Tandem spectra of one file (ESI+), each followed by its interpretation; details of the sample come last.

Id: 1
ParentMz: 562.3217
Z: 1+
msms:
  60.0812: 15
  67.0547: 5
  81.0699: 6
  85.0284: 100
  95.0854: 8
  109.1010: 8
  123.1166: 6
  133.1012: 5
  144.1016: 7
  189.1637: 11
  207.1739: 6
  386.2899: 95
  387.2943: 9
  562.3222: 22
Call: Losses from the precursor: C6H8O6 to 386.2899. Likely formula C27H47NO11 ([M+H]+, ion C27H48NO11+). (p = 0.81). tR 4.2 min.

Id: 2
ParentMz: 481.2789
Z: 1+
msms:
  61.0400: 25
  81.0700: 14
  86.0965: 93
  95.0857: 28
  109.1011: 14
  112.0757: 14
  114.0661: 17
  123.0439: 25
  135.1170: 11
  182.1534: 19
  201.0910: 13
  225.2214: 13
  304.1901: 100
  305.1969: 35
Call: Small ions: 123.0439 C7H7O2+, 114.0661 C4H8N3O+, 112.0757 C6H10NO+, 95.0857 C7H11+, 86.0965 C5H12N+. No formula scored well. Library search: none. tR 4.1 min.

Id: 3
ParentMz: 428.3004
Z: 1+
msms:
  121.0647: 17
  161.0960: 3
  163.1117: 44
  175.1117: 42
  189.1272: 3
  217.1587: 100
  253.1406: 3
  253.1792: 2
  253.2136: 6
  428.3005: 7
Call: Best ion formula, uncertain: C23H42NO6+. This scan alone may not settle the call. (p = 0.87). tR 4.2 min.

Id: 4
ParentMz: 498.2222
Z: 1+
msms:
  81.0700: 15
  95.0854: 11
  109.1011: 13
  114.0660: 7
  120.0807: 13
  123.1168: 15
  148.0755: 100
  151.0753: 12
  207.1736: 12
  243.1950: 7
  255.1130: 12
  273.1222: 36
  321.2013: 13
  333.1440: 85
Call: Likely formula C26H31N3O7 ([M+H]+, ion C26H32N3O7+). (p = 0.77). tR 4.2 min.

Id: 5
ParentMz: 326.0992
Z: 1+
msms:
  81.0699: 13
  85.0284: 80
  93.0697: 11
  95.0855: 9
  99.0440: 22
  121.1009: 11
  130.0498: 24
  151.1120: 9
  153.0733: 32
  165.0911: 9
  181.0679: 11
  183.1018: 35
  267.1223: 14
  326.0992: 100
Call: Small ions: 130.0498 C5H8NO3+, 99.0440 C5H7O2+, 93.0697 C7H9+, 85.0284 C4H5O2+, 81.0699 C6H9+. No formula scored well. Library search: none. tR 4.1 min.

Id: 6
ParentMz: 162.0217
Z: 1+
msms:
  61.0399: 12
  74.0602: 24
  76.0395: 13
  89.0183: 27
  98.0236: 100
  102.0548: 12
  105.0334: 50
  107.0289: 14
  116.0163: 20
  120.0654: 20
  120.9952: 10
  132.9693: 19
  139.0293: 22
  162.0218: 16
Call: Losses from the precursor: CH2O2 to 116.0163. Best ion formula, uncertain: C5H8NO3S+. (p = 0.60). tR 4.1 min.

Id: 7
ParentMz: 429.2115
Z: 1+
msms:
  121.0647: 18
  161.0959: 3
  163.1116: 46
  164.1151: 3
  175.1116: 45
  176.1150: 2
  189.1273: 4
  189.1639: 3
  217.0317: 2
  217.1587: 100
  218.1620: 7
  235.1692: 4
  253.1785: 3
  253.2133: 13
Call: Assigned ions: 217.1587 C15H21O+, 175.1116 C12H15O+, 163.1116 C11H15O+. Likely formula C21H32O9 ([M+H]+, ion C21H33O9+). (p = 0.86). tR 4.2 min.

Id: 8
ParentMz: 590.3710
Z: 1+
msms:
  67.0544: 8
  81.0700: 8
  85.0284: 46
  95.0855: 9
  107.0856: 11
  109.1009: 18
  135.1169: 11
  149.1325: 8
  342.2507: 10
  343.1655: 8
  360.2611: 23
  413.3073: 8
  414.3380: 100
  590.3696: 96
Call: Losses from the precursor: C6H8O6 to 414.3380. Best ion formula, uncertain: C33H52NO8+. This scan alone may not settle the call. (p = 0.62). tR 4.2 min.

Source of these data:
Source: Homo sapiens
Acquired on: Q Exactive
Material: urine
Clinical group: no diabetes, overweight
Method: C18 RP-UHPLC, positive mode, Q Exactive
Dataset: IIN - Seed Urine Data
Tags: Urine, Diabetes, Human
